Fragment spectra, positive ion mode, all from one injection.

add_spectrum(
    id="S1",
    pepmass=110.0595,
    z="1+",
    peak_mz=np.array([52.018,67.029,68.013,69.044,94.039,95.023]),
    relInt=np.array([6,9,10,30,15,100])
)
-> Ion formula C6H8NO+; adduct and structure open. A better scan would help confirm this. Much of the strong signal is not assigned to this ion. RT 223 s.

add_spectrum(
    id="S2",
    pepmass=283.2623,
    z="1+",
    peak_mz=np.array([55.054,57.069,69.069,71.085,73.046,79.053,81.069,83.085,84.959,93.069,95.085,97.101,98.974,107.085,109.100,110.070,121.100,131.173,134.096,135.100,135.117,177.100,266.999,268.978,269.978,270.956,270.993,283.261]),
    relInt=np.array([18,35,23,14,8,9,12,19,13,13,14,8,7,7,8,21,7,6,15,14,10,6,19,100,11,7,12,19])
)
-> Ion formula C18H35O2+; adduct and structure open. RT 219 s.

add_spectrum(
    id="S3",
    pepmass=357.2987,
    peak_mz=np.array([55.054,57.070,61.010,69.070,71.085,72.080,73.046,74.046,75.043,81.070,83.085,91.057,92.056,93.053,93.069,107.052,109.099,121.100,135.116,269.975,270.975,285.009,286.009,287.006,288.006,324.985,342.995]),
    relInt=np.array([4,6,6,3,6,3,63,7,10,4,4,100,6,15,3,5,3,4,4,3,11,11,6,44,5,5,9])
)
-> Best ion formula, uncertain: C21H41O4+. Much of the strong signal is not assigned to this ion. RT 223 s.

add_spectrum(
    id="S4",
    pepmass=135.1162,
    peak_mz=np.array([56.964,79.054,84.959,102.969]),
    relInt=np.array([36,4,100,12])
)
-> Best ion formula, uncertain: C10H15+. This ion alone may not settle the call. Much of the strong signal is not assigned to this ion. RT 223 s.

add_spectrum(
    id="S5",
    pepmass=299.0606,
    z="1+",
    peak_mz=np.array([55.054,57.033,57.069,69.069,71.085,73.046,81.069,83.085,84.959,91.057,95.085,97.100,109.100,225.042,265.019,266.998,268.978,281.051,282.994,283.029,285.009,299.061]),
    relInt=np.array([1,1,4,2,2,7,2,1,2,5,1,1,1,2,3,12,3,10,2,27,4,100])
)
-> By mass alone: 81.069 C6H9+, 71.085 C5H11+, 69.069 C5H9+, 57.069 C4H9+. Formula: undetermined. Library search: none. RT 220 s.

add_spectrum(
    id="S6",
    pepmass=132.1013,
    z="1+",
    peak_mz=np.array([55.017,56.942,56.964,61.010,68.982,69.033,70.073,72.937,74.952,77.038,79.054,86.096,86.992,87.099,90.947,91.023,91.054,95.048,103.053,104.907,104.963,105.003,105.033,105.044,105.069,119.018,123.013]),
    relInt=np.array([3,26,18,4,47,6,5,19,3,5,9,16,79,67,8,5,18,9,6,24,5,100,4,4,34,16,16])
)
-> Ion formula C6H14NO2+; adduct and structure open. A better scan would help confirm this. Much of the strong signal is not assigned to this ion. RT 222 s.

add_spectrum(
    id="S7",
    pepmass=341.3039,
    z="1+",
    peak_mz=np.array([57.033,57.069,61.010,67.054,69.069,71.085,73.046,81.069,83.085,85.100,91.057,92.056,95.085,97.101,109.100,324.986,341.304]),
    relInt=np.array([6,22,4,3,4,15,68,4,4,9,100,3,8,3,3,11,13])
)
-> Ion formula C21H41O3+; adduct and structure open. A better scan would help confirm this. Much of the strong signal is not assigned to this ion. RT 219 s.

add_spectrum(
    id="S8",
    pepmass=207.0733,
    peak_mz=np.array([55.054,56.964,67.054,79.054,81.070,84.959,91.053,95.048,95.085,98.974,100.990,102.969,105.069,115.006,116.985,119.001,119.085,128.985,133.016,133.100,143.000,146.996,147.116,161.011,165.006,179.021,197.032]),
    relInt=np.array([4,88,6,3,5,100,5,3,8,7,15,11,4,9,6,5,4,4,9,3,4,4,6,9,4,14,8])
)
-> Ion formula C8H12N2NaO3+; adduct and structure open. This ion alone may not settle the call. Much of the strong signal is not assigned to this ion. RT 221 s.

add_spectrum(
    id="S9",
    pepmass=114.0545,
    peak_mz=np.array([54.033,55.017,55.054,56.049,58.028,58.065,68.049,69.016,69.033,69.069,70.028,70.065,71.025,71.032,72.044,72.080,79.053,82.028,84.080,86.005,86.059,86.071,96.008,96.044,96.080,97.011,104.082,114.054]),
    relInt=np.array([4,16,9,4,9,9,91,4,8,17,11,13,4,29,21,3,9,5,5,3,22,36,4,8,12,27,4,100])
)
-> Ion C5H8NO2+, likely [M+H]+ of C5H7NO2; structure open. RT 222 s.
Peaks: 114.054 C5H8NO2+ precursor; 96.044 C5H6NO+ (loss of H2O); 86.059 C4H8NO+ (loss of CO); 82.028 C4H4NO+ (loss of CH4O); 72.044 C3H6NO+ (loss of C2H2O); 70.065 C4H8N+ (loss of CO2); 70.028 C3H4NO+ (loss of C2H4O); 69.033 C4H5O+ (loss of CH3NO); 68.049 C4H6N+ (loss of CH2O2); 58.065 C3H8N+ (loss of C2O2); 58.028 C2H4NO+ (loss of C3H4O); 56.049 C3H6N+ (loss of C2H2O2); 55.054 C4H7+ (loss of CHNO2); 55.017 C3H3O+ (loss of C2H5NO); 54.033 C3H4N+ (loss of C2H4O2)

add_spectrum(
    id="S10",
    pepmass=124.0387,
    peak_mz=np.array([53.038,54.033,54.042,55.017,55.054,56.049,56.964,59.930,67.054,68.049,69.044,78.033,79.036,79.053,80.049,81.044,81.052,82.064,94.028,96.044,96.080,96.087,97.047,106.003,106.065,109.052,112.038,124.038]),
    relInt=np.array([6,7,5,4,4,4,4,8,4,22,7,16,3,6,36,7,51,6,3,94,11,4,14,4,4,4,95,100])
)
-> Ion C6H6NO2+, likely [M+H]+ of C6H5NO2; structure open. RT 223 s.
Peaks: 124.038 C6H6NO2+ precursor; 96.044 C5H6NO+ (loss of CO); 80.049 C5H6N+ (loss of CO2); 78.033 C5H4N+ (loss of CH2O2); 68.049 C4H6N+ (loss of C2O2); 54.033 C3H4N+ (loss of C3H2O2); 53.038 C4H5+ (loss of C2HNO2)

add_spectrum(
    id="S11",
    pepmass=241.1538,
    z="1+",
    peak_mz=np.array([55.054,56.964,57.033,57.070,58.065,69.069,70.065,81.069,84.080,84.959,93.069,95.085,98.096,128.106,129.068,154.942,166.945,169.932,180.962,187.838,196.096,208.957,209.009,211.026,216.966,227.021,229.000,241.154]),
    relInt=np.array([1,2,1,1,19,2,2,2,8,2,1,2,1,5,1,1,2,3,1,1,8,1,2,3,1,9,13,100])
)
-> [M+NH4]+ of C12H17NO3; best candidate, uncertain: Ethamivan, CCN(CC)C(=O)c1ccc(O)c(OC)c1. RT 220 s.
Chance of each structure for C12H17NO3 [M+NH4]+: Ethamivan, CCN(CC)C(=O)c1ccc(O)c(OC)c1 0.58; other 0.42
Peaks: 241.154 C12H21N2O3+ precursor; 196.096 C10H14NO3+ (loss of C2H7N); 129.068 C10H9+ (loss of C2H12N2O3); 128.106 C7H14NO+ (loss of C5H7NO2); 98.096 C6H12N+ (loss of C6H9NO3); 95.085 C7H11+ (loss of C5H10N2O3); 93.069 C7H9+ (loss of C5H12N2O3); 84.080 C5H10N+ (loss of C7H11NO3); 81.069 C6H9+ (loss of C6H12N2O3); 70.065 C4H8N+ (loss of C8H13NO3); 69.069 C5H9+ (loss of C7H12N2O3); 58.065 C3H8N+ (loss of C9H13NO3); 57.070 C4H9+ (loss of C8H12N2O3); 57.033 C3H5O+ (loss of C9H16N2O2); 55.054 C4H7+ (loss of C8H14N2O3)

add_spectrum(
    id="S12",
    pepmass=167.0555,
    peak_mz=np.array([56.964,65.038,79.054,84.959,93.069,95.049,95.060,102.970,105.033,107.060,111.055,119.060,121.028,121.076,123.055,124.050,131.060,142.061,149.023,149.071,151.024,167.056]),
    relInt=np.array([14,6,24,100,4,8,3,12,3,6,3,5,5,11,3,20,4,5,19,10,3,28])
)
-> Precursor loses HNCO to 124.050. By mass alone: 124.050 C5H6N3O+, 95.049 C6H7O+. Formula: undetermined. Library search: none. RT 220 s.

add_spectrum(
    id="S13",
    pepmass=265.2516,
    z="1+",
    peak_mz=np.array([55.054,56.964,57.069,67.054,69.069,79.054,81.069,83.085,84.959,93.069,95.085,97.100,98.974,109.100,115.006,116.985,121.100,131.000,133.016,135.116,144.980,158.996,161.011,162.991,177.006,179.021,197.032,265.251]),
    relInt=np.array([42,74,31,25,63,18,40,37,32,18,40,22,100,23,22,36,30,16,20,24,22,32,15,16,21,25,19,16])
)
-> Ion formula C18H33O+; adduct and structure open. Much of the strong signal is not assigned to this ion. RT 223 s.

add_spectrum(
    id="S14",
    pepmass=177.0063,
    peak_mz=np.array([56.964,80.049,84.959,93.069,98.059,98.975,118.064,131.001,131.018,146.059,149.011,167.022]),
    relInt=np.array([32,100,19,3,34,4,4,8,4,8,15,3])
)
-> Reads as calcium adduct ion (CaC4H9O5+). RT 220 s.

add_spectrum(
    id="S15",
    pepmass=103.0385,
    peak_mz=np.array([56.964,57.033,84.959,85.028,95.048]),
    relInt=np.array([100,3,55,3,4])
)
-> Best ion formula, uncertain: C4H7O3+. The call may need more than this one scan. Much of the strong signal is not assigned to this ion. RT 223 s.

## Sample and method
Organism or sample type: Homo sapiens
Mass spectrometer: Orbitrap Fusion Lumos
Preparation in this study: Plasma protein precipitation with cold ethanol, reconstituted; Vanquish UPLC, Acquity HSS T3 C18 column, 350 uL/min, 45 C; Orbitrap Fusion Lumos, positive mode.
Sample metadata: method: C18 HSS T3, positive mode; extract: cold ethanol protein precipitation; material: plasma (NIST SRM 1950)
Study: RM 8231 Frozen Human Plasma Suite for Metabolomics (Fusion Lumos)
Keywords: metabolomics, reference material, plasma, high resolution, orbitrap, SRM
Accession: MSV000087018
